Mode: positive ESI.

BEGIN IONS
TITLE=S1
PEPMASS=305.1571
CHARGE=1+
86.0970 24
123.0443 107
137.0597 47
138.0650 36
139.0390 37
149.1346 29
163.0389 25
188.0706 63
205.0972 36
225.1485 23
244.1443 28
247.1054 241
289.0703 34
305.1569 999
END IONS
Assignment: The ion is C12H26NaO7+. This ion alone may not settle the call. Eluted at 1.7 min.

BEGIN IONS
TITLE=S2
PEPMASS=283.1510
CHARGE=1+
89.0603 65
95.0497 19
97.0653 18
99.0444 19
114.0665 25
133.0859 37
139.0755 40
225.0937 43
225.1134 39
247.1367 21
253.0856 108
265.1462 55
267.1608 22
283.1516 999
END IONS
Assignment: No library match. No formula scored well. Small ions: 99.0444 C5H7O2+, 97.0653 C6H9O+, 89.0603 C4H9O2+. Often a marker: 89.0603 (polyethylene glycol unit); isomers are possible. Eluted at 1.7 min.

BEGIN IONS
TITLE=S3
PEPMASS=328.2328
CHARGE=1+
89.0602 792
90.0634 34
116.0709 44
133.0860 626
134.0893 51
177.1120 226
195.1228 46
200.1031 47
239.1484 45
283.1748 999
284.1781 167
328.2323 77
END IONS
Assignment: [M+NH4]+ of C14H30O7; best candidate, uncertain: CCOCCOCCOCCOCCOCCOCCO. Confidence 0.62. Eluted at 1.6 min.
Fragment ions: 328.2323 C14H34NO7+ (precursor) | 283.1748 C12H27O7+ (loss of C2H7N) | 239.1484 C10H23O6+ (loss of C4H11NO) | 195.1228 C8H19O5+ | 177.1120 C8H17O4+ | 133.0860 C6H13O3+ | 89.0602 C4H9O2+
Ranked candidates for C14H30O7 [M+NH4]+: CCOCCOCCOCCOCCOCCOCCO 0.62 | not listed 0.38

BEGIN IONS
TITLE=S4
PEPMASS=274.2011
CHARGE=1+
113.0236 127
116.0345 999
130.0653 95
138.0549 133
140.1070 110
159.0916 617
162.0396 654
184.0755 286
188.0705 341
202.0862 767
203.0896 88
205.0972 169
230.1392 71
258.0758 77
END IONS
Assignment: Ion formula probably C14H28NO4+. This scan alone may not settle the call. Much of the strong signal is not assigned to this ion. Eluted at 1.7 min.

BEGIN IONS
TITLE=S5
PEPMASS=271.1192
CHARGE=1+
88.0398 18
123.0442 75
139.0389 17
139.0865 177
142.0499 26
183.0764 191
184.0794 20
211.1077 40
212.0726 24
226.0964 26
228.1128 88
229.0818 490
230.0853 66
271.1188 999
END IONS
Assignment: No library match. No formula scored well. Neutral losses: HNCO to 228.1128. Small ions: 123.0442 C7H7O2+. Eluted at 1.7 min.

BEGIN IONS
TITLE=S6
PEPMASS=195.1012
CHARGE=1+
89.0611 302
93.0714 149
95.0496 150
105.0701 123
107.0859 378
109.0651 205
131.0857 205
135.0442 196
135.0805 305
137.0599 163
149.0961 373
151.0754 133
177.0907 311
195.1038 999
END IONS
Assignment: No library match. No formula scored well. Neutral losses: H2O to 177.0907, CH2O2 to 149.0961, C2H4O2 to 135.0805, CH2O2 + H2O to 131.0857. Small ions: 131.0857 C10H11+, 109.0651 C7H9O+, 107.0859 C8H11+, 105.0701 C8H9+, 95.0496 C6H7O+. Eluted at 1.4 min.

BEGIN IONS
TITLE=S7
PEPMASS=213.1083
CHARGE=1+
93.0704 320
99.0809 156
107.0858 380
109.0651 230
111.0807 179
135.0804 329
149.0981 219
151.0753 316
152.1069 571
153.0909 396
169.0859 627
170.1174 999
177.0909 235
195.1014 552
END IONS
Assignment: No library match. No formula scored well. Small ions: 99.0809 C6H11O+. Eluted at 1.3 min.

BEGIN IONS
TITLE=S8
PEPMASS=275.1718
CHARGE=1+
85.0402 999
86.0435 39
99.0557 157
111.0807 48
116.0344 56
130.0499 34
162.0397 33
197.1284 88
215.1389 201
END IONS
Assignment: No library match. Formula candidates: C11H23N4O4+ (score 0.27, explains 86%). Small ions: 116.0344 C4H6NO3+, 99.0557 C4H7N2O+, 85.0402 C3H5N2O+. Eluted at 1.5 min.

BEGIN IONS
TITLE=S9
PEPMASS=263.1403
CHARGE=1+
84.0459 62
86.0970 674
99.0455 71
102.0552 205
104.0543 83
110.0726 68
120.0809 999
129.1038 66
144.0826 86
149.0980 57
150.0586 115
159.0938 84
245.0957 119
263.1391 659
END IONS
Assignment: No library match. No formula scored well. Small ions: 120.0809 C8H10N+, 102.0552 C4H8NO2+, 86.0970 C5H12N+. Often a marker: 120.0809 (phenylalanine immonium), 86.0970 (leucine or isoleucine immonium); isomers are possible. Eluted at 1.4 min.

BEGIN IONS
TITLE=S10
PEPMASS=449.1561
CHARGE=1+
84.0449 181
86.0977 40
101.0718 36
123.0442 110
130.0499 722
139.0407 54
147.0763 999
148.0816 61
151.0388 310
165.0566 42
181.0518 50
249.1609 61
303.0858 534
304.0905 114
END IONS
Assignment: Likely formula C21H24N2O9 ([M+H]+, ion C21H25N2O9+). Confidence 0.88. Eluted at 1.4 min.
Fragment ions: 303.0858 C16H15O6+ | 249.1609 C14H21N2O2+ | 151.0388 C8H7O3+ | 147.0763 C5H11N2O3+ | 130.0499 C5H8NO3+ | 123.0442 C7H7O2+ | 84.0449 C4H6NO+
Ranked candidates for C21H24N2O9 [M+H]+: NC(=O)CCC(NCc1c(O)cc(O)c2c1OC(c1ccc(O)c(O)c1)C(O)C2)C(=O)O (in silico) 0.15 | not listed 0.85

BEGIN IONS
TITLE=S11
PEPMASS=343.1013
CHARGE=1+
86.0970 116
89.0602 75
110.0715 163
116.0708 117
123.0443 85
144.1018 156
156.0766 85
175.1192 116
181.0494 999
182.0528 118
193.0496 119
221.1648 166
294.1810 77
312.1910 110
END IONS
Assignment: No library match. Formula candidates: C9H20N4O8P+ (score 0.26, explains 85%). Neutral losses: C6H10O5 to 181.0494. Small ions: 156.0766 C6H10N3O2+, 123.0443 C7H7O2+, 116.0708 C5H10NO2+, 89.0602 C4H9O2+, 86.0970 C5H12N+. Eluted at 1.6 min.

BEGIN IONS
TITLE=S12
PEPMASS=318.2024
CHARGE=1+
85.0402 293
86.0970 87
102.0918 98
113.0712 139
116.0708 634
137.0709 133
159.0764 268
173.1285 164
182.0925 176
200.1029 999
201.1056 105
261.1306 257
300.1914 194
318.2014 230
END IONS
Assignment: Ion formula probably C14H28N3O5+. Confidence 0.61. Eluted at 1.7 min.
Fragment ions: 318.2014 C14H28N3O5+ (precursor) | 300.1914 C14H26N3O4+ (loss of H2O) | 200.1029 C8H14N3O3+ | 173.1285 C8H17N2O2+ | 159.0764 C6H11N2O3+ | 137.0709 C7H9N2O+ | 116.0708 C5H10NO2+ | 113.0712 C5H9N2O+ | 102.0918 C5H12NO+ | 86.0970 C5H12N+ | 85.0402 C3H5N2O+

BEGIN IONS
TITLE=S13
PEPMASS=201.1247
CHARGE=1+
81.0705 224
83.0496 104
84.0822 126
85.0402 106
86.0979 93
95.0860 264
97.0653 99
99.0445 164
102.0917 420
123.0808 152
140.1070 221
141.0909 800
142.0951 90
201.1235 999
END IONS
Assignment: Ion formula probably C9H17N2O3+. Confidence 0.86. Eluted at 1.3 min.
Fragment ions: 201.1235 C9H17N2O3+ (precursor) | 141.0909 C8H13O2+ (loss of CH4N2O) | 140.1070 C8H14NO+ (loss of CH3NO2) | 102.0917 C5H12NO+ (loss of C4H5NO2) | 99.0445 C5H7O2+ | 97.0653 C6H9O+ | 95.0860 C7H11+ | 85.0402 C3H5N2O+ | 83.0496 C5H7O+ | 81.0705 C6H9+

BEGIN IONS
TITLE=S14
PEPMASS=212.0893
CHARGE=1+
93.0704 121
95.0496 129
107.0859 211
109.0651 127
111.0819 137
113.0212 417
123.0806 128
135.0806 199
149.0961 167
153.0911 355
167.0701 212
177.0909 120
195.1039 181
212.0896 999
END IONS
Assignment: Ion formula probably C8H15NNaO4+. Eluted at 1.5 min.

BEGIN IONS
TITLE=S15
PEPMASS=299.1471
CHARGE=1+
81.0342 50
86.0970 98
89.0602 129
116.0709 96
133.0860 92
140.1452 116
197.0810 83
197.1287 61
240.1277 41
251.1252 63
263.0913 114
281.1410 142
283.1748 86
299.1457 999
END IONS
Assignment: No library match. No formula scored well. Small ions: 133.0860 C6H13O3+, 116.0709 C5H10NO2+, 89.0602 C4H9O2+, 86.0970 C5H12N+, 81.0342 C5H5O+. Often a marker: 133.0860 (polyethylene glycol unit), 89.0602 (polyethylene glycol unit), 86.0970 (leucine or isoleucine immonium); isomers are possible. Eluted at 1.7 min.

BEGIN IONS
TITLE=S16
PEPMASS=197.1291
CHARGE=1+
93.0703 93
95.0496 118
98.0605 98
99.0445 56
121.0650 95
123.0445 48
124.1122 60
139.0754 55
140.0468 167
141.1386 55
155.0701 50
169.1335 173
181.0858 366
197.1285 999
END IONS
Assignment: Ion formula probably C10H17N2O2+. Confidence 0.83. Eluted at 1.5 min.
Fragment ions: 197.1285 C10H17N2O2+ (precursor) | 169.1335 C9H17N2O+ (loss of CO) | 141.1386 C8H17N2+ (loss of C2O2) | 139.0754 C8H11O2+ (loss of C2H6N2) | 124.1122 C8H14N+ (loss of C2H3NO2) | 123.0445 C7H7O2+ (loss of C3H10N2) | 121.0650 C8H9O+ (loss of C2H8N2O) | 99.0445 C5H7O2+ (loss of C5H10N2) | 98.0605 C5H8NO+ (loss of C5H9NO) | 95.0496 C6H7O+ | 93.0703 C7H9+

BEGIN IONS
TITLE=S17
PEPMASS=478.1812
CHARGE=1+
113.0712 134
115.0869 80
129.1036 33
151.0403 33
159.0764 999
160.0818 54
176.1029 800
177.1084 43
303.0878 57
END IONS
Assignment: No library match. No formula scored well. Small ions: 159.0764 C6H11N2O3+, 115.0869 C5H11N2O+, 113.0712 C5H9N2O+. Eluted at 1.5 min.

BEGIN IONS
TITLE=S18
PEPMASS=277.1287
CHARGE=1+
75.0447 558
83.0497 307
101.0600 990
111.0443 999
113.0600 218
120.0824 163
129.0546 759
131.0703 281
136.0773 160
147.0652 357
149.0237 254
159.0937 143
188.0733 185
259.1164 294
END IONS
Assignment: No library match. Formula candidates: C13H17N4O3+ (score 0.09, explains 55%). Neutral losses: C6H10O4 to 131.0703. Small ions: 131.0703 C6H11O3+, 129.0546 C6H9O3+, 113.0600 C6H9O2+, 111.0443 C6H7O2+, 101.0600 C5H9O2+, 83.0497 C5H7O+, 75.0447 C3H7O2+. Eluted at 1.3 min.

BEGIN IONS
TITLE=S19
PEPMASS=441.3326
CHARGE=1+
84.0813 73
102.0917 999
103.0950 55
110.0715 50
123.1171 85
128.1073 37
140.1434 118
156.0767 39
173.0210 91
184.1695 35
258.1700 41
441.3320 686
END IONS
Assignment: Likely formula C24H44N2O5 ([M+H]+, ion C24H45N2O5+). Confidence 0.88. Eluted at 1.7 min.
Fragment ions: 441.3320 C24H45N2O5+ (precursor) | 258.1700 C13H24NO4+ | 140.1434 C9H18N+ | 123.1171 C9H15+ | 102.0917 C5H12NO+ | 84.0813 C5H10N+
Ranked candidates for C24H44N2O5 [M+H]+: CC1(C)CC(OC(=O)CCC(=O)OC2CC(C)(C)N(CCO)C(C)(C)C2)CC(C)(C)N1 (in silico) 0.16 | not listed 0.84

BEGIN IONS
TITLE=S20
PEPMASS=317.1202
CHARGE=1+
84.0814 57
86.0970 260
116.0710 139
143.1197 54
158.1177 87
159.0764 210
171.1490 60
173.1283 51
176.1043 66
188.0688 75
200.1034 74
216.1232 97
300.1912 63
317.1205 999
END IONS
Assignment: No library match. Formula candidates: C10H17N6O6+ (score 0.11, explains 77%). Small ions: 159.0764 C6H11N2O3+, 158.1177 C8H16NO2+, 116.0710 C5H10NO2+, 86.0970 C5H12N+, 84.0814 C5H10N+. Often a marker: 86.0970 (leucine or isoleucine immonium), 84.0814 (lysine or pipecolate immonium); isomers are possible. Eluted at 1.6 min.

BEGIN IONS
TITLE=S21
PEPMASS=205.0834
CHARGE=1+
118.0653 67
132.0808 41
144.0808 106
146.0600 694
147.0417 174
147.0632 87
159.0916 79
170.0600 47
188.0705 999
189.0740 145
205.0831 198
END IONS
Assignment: Ion formula probably C10H14NaO3+. Much of the strong signal is not assigned to this ion. Eluted at 1.4 min.

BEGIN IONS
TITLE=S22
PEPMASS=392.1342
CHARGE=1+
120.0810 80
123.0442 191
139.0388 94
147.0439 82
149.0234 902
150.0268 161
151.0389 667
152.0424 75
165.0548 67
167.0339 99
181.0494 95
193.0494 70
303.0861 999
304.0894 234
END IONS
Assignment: Likely formula C19H18O8 ([M+NH4]+, ion C19H22NO8+). Confidence 0.88. Eluted at 1.6 min.
Fragment ions: 303.0861 C16H15O6+ (loss of C3H7NO2) | 193.0494 C10H9O4+ | 181.0494 C9H9O4+ | 167.0339 C8H7O4+ | 165.0548 C9H9O3+ | 151.0389 C8H7O3+ | 149.0234 C8H5O3+ | 147.0439 C9H7O2+ | 139.0388 C7H7O3+ | 123.0442 C7H7O2+

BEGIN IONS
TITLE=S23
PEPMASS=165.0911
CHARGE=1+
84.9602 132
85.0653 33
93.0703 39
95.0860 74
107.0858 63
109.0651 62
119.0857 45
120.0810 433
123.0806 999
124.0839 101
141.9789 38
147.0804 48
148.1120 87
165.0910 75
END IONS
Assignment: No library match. No formula scored well. Small ions: 120.0810 C8H10N+, 109.0651 C7H9O+, 107.0858 C8H11+, 95.0860 C7H11+. Often a marker: 120.0810 (phenylalanine immonium); isomers are possible. Eluted at 1.3 min.

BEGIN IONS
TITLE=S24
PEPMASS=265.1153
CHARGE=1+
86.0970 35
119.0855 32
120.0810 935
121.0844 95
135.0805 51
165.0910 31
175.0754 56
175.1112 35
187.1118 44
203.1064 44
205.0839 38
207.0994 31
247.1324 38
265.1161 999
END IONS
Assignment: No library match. No formula scored well. Small ions: 135.0805 C9H11O+, 120.0810 C8H10N+. Often a marker: 120.0810 (phenylalanine immonium); isomers are possible. Eluted at 1.5 min.

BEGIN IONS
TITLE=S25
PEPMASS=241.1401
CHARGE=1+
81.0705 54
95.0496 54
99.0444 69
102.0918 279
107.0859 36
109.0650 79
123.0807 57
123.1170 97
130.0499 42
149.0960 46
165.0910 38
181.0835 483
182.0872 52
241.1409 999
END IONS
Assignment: Ion formula probably C11H22NaO4+. This scan alone may not settle the call. Confidence 0.78. Eluted at 1.7 min.
Fragment ions: 241.1409 C11H22NaO4+ (precursor) | 181.0835 C8H14NaO3+ (loss of C3H8O) | 149.0960 C10H13O+ (loss of CH9NaO3) | 123.1170 C9H15+ | 109.0650 C7H9O+ | 107.0859 C8H11+ | 99.0444 C5H7O2+ | 95.0496 C6H7O+ | 81.0705 C6H9+

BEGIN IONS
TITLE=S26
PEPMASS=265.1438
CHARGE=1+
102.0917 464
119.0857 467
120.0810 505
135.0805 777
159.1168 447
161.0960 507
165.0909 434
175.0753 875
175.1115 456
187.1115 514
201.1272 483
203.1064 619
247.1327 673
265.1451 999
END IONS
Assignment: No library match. No formula scored well. Neutral losses: H2O to 247.1327, CH2O2 + H2O to 201.1272, C6H10O4 to 119.0857. Small ions: 159.1168 C12H15+, 120.0810 C8H10N+, 119.0857 C9H11+, 102.0917 C5H12NO+. Often a marker: 120.0810 (phenylalanine immonium); isomers are possible. Eluted at 1.6 min.

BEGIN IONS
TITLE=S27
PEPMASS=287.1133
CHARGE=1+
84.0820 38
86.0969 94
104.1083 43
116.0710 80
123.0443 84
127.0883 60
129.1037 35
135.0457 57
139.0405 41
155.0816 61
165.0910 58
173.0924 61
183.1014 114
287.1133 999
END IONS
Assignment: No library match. No formula scored well. Small ions: 155.0816 C7H11N2O2+, 123.0443 C7H7O2+, 116.0710 C5H10NO2+, 86.0969 C5H12N+. Often a marker: 86.0969 (leucine or isoleucine immonium); isomers are possible. Eluted at 1.3 min.

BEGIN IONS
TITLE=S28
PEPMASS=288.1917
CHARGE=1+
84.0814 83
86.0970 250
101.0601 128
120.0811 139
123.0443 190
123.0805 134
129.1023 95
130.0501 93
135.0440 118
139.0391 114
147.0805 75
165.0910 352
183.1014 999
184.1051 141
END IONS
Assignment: Likely formula C13H25N3O4 ([M+H]+, ion C13H26N3O4+). This scan alone may not settle the call. Confidence 0.78. Eluted at 1.5 min.
Fragment ions: 183.1014 C10H15O3+ | 165.0910 C10H13O2+ | 147.0805 C10H11O+ | 139.0391 C7H7O3+ | 135.0440 C8H7O2+ | 130.0501 C5H8NO3+ | 129.1023 C6H13N2O+ | 123.0443 C7H7O2+ | 120.0811 C8H10N+ | 101.0601 C5H9O2+ | 86.0970 C5H12N+ | 84.0814 C5H10N+

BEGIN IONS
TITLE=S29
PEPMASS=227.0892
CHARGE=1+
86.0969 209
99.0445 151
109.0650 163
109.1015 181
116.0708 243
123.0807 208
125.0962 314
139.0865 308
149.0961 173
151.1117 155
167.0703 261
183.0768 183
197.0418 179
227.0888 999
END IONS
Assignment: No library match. No formula scored well. Small ions: 116.0708 C5H10NO2+, 99.0445 C5H7O2+. Eluted at 1.6 min.

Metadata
Study organism: Homo sapiens
Mass spectrometer: Q Exactive
Preparation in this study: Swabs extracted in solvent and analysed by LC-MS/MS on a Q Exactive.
Sample metadata: material: car surface swab; area: driver
Study: MS Group 3 through 3
Keywords: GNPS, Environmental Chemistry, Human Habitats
